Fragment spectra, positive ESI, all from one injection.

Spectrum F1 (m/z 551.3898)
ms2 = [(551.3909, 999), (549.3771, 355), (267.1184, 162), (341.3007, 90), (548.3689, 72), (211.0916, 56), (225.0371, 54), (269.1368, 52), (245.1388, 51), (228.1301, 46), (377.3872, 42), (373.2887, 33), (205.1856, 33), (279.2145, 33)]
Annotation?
Best ion formula, uncertain: C30H56NaO7+. This ion alone may not settle the call. Retention 577 s.

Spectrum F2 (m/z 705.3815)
ms2 = [(705.3815, 999, "precursor"), (365.1350, 319), (476.2329, 129), (361.1589, 111, "C27H21O+"), (703.5056, 76), (649.3198, 73, "C32H50NaO12+"), (447.1889, 71), (702.4523, 48), (702.5268, 48), (419.1636, 48), (337.1033, 45), (249.1444, 44, "C13H22NaO3+"), (375.1719, 42), (366.1367, 40)]
What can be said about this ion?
Best ion formula, uncertain: C36H58NaO12+. A better scan would help confirm this. Retention 566 s.

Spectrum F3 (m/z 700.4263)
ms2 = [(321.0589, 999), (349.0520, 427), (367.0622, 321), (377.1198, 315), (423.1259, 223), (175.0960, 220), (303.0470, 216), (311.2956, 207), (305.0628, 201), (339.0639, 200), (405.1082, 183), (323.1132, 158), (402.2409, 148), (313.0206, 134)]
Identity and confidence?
Best ion formula, uncertain: C36H62NO12+. A better scan would help confirm this. Retention 568 s.

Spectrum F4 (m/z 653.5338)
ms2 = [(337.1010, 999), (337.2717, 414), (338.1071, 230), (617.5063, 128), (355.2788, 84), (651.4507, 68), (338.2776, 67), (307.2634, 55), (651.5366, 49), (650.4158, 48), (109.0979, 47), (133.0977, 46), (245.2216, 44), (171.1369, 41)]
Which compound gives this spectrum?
Best ion formula, uncertain: C39H73O7+. Retention 591 s.

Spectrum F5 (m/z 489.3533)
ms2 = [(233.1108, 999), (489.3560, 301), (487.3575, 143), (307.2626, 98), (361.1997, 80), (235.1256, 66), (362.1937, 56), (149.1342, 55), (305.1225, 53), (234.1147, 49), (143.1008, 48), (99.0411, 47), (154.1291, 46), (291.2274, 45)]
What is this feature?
Ion formula C28H50NaO5+; adduct and structure open. A better scan would help confirm this. Some main peaks are unassigned, so the spectrum may be mixed. Retention 582 s.

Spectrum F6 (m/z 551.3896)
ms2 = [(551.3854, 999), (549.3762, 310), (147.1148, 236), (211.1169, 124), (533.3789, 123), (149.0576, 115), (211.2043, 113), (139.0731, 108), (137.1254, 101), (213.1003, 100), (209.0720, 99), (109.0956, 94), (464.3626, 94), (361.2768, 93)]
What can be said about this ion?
Neutral losses: H2O to 533.3789. No formula scored well. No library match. Retention 579 s.

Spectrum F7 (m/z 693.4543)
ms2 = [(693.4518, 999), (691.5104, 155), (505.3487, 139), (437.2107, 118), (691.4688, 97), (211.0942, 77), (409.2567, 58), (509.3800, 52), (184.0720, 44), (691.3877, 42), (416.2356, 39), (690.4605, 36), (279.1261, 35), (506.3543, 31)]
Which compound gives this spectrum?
Best ion formula, uncertain: C37H66NaO10+. A better scan would help confirm this. Retention 572 s.

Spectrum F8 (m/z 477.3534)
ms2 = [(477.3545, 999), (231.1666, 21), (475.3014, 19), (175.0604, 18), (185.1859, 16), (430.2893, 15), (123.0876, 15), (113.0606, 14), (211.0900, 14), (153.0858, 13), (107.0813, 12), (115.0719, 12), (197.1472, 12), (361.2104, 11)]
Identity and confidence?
Best ion formula, uncertain: C29H49O5+. A better scan would help confirm this. Retention 585 s.

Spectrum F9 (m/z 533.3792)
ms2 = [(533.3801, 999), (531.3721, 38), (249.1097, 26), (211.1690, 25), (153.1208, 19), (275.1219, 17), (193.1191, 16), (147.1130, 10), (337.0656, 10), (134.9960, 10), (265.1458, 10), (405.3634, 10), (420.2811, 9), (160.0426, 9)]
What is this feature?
Best ion formula, uncertain: C30H54NaO6+. This ion alone may not settle the call. Retention 595 s.

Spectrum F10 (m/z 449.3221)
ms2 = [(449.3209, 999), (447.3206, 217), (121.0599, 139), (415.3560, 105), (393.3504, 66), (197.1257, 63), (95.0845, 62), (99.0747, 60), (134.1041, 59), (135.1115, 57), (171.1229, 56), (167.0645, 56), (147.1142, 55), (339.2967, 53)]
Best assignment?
Best ion formula, uncertain: C25H46NaO5+. This ion alone may not settle the call. Retention 573 s.

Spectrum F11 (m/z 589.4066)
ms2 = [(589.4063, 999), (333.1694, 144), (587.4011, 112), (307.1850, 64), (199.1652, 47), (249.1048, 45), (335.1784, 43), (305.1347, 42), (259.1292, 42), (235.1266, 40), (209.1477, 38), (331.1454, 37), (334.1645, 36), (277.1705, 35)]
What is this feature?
Best ion formula, uncertain: C35H57O7+. A better scan would help confirm this. Retention 595 s.

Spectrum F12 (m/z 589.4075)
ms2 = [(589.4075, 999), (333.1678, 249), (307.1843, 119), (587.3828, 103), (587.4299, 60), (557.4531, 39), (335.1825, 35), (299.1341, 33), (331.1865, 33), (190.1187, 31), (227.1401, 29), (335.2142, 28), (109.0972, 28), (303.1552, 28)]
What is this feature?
Best ion formula, uncertain: C35H57O7+. A better scan would help confirm this. Retention 589 s.

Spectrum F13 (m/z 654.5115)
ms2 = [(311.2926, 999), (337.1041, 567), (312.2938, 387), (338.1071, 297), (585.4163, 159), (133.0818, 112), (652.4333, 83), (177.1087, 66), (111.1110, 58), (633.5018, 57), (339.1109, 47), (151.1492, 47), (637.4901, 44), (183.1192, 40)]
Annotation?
Best ion formula, uncertain: C34H72NO10+. A better scan would help confirm this. Retention 564 s.

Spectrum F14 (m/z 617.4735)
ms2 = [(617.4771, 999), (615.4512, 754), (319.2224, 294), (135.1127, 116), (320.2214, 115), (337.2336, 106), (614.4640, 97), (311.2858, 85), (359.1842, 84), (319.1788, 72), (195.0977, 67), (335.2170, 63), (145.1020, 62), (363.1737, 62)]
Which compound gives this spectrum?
Best ion formula, uncertain: C36H66NaO6+. A better scan would help confirm this. Retention 591 s.

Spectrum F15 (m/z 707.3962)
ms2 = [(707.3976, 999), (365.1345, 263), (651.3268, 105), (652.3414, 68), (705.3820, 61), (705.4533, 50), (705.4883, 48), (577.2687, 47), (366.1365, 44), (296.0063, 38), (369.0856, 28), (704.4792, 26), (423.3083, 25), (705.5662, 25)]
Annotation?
Best ion formula, uncertain: C36H60NaO12+. Retention 570 s.

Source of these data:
Species: Homo sapiens
Acquired on: maXis
Study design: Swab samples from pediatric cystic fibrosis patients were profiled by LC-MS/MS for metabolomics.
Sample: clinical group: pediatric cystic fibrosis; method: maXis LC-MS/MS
Data set: Pediatric CF samples
Tags: Cystic fibrosis, pediatric
Accession: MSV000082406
